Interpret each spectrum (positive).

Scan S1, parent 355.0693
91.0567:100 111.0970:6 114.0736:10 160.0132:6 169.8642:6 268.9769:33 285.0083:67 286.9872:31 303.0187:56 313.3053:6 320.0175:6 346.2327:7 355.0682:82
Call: Reads as siloxane background ion. A better scan would help confirm this. Estimated probability 0.93. Observed at 29 s.

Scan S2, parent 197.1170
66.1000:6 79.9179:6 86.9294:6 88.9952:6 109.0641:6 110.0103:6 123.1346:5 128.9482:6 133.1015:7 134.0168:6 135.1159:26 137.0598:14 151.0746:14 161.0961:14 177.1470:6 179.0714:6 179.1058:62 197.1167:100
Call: [M+H]+ of C11H16O3, probably Loliolide, CC1(C)CC(O)CC2(C)OC(=O)C=C12. A better scan would help confirm this. Estimated probability 0.82. Observed at 32 s.
Annotated peaks: m/z 109.0641 C7H9O+ (loss of C4H8O2) | m/z 135.1159 C10H15+ (loss of CH2O3) | m/z 137.0598 C8H9O2+ (loss of C3H8O) | m/z 151.0746 C9H11O2+ (loss of C2H6O) | m/z 161.0961 C11H13O+ (loss of 2 H2O) | m/z 179.1058 C11H15O2+ (loss of H2O) | m/z 197.1167 precursor
Chance of each structure for C11H16O3 [M+H]+: Loliolide, CC1(C)CC(O)CC2(C)OC(=O)C=C12, p=0.82 | not listed, p=0.18

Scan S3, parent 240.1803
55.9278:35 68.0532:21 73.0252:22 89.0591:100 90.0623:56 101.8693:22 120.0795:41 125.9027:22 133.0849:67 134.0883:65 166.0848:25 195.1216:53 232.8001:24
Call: Composition C10H26NO5+; not identified further. A better scan would help confirm this. Observed at 45 s.

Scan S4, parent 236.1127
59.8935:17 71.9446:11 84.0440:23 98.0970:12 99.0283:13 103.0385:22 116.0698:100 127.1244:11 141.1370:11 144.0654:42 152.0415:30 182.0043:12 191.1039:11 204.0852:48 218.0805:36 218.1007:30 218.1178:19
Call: C9H18NO6+; most likely C9H17NO6 as [M+H]+. No structure assigned. Estimated probability 0.84. Observed at 51 s.
Annotated peaks: m/z 84.0440 C4H6NO+ | m/z 103.0385 C4H7O3+ | m/z 116.0698 C5H10NO2+ | m/z 144.0654 C6H10NO3+ (loss of C3H8O3) | m/z 204.0852 C8H14NO5+ (loss of CH4O) | m/z 218.1007 C9H16NO5+ (loss of H2O)
Chance of each structure for C9H17NO6 [M+H]+: O=C(O)CCCC(NCC(O)CO)C(=O)O, p=0.06 | CC(NC(CCCC(=O)O)C(=O)O)C(O)O, p=0.05 | Methyl 2-acetamido-2-deoxy-glucopyranoside, COC1OC(CO)C(O)C(O)C1NC(C)=O, p=0.04 | not listed, p=0.85

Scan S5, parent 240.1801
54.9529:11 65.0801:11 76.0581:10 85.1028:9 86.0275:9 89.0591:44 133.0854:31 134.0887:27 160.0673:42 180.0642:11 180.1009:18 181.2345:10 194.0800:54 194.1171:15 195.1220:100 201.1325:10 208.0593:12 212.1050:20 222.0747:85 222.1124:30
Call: Composition C10H26NO5+; not identified further. A better scan would help confirm this. Observed at 58 s.

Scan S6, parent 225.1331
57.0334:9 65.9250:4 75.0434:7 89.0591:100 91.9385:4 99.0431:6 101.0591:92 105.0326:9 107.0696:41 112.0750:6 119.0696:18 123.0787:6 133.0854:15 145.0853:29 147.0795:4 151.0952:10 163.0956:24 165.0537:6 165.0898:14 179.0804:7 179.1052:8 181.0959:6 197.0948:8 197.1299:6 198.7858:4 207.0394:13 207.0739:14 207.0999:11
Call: Candidate ion formulas, none certain: C9H21O6+ 0.86. The first would be C9H20O6 as [M+H]+. If C9H21O6+: fragment formulas: 163.0956 C7H15O4+, 151.0952 C6H15O4+, 145.0853 C7H13O3+, 133.0854 C6H13O3+, 119.0696 C5H11O3+, 107.0696 C4H11O3+, 105.0326 C7H5O+, 101.0591 C5H9O2+, 99.0431 C5H7O2+, 89.0591 C4H9O2+, 75.0434 C3H7O2+, 57.0334 C3H5O+. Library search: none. Observed at 67 s.

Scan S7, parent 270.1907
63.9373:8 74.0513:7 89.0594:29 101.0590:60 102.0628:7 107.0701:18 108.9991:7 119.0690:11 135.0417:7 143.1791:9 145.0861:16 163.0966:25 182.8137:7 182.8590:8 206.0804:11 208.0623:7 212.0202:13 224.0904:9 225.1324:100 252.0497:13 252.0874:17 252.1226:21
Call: Mass differences fit C2H7N to 225.1324. Low-mass fragments fit 107.0701 C4H11O3+. Formula: undetermined. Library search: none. Observed at 69 s.

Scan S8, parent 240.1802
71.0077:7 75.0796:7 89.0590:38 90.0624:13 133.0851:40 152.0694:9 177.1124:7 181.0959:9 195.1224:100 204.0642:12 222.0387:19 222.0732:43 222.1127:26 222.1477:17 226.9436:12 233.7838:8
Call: Tentatively 3,6,9,12-Tetraoxatetradecan-1-ol, CCOCCOCCOCCOCCO (C10H22O5, [M+NH4]+). Observed at 70 s.

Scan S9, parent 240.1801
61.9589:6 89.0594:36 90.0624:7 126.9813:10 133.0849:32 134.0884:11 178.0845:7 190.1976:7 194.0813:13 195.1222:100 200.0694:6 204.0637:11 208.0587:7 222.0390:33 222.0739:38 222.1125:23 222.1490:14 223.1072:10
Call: Tentatively 3,6,9,12-Tetraoxatetradecan-1-ol, CCOCCOCCOCCOCCO (C10H22O5, [M+NH4]+). Observed at 72 s.

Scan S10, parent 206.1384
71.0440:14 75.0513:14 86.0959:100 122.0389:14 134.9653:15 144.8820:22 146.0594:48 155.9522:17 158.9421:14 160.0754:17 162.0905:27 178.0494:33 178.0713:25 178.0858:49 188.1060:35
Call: Tentative composition C9H20NO4+. Observed at 72 s.

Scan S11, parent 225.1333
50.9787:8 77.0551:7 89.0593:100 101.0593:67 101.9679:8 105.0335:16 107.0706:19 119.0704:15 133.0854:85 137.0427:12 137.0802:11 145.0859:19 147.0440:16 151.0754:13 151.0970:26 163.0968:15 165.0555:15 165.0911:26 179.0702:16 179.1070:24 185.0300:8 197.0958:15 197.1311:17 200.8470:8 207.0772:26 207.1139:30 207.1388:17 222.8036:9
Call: Low-mass fragments fit 163.0968 C8H11N4+, 151.0970 C7H11N4+, 137.0802 C5H13O4+, 133.0854 C6H13O3+, 89.0593 C4H9O2+. Possible markers: 133.0854 (polyethylene glycol unit), 89.0593 (polyethylene glycol unit). Formula: undetermined. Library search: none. Observed at 80 s.

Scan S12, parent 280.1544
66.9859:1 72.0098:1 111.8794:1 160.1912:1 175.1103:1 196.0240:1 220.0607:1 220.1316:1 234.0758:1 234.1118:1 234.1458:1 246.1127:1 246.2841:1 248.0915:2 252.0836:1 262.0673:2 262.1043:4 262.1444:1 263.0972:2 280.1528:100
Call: Tentative composition C15H22NO4+. Another ion of the same compound would help confirm this. Observed at 80 s.

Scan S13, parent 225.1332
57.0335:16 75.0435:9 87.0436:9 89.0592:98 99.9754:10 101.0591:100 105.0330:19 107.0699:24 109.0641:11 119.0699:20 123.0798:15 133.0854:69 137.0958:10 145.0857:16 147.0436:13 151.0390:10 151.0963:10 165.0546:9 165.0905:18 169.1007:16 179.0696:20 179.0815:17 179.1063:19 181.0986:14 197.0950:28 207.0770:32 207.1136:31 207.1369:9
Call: Low-mass fragments fit 133.0854 C6H13O3+, 119.0699 C5H11O3+, 107.0699 C4H11O3+, 89.0592 C4H9O2+, 75.0435 C3H7O2+. Possible markers: 133.0854 (polyethylene glycol unit), 89.0592 (polyethylene glycol unit). Candidate ion formulas, none certain: C9H21O6+ 0.43. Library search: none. Observed at 81 s.

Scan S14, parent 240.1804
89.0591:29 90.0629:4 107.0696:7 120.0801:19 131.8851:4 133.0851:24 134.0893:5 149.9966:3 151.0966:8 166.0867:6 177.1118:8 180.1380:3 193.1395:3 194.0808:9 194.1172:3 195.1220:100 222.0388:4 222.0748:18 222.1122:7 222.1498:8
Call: C10H26NO5+; most likely C10H22O5 as [M+NH4]+. No structure assigned. A better scan would help confirm this. Estimated probability 0.78. Observed at 83 s.
Annotated peaks: m/z 89.0591 C4H9O2+ | m/z 107.0696 C4H11O3+ | m/z 151.0966 C6H15O4+ (loss of C4H11NO) | m/z 177.1118 C8H17O4+ (loss of C2H9NO) | m/z 195.1220 C8H19O5+ (loss of C2H7N)
Chance of each structure for C10H22O5 [M+NH4]+: 3,6,9,12-Tetraoxatetradecan-1-ol, CCOCCOCCOCCOCCO, p=0.35 | not listed, p=0.65

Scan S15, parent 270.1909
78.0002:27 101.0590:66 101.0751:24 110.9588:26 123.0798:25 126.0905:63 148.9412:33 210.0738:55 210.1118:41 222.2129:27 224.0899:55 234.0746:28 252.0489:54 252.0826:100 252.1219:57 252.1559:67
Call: Formula: undetermined. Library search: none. Observed at 84 s.

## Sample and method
Source given for the study: environmental samples
Mass spectrometer: LTQ Orbitrap Elite
Sample: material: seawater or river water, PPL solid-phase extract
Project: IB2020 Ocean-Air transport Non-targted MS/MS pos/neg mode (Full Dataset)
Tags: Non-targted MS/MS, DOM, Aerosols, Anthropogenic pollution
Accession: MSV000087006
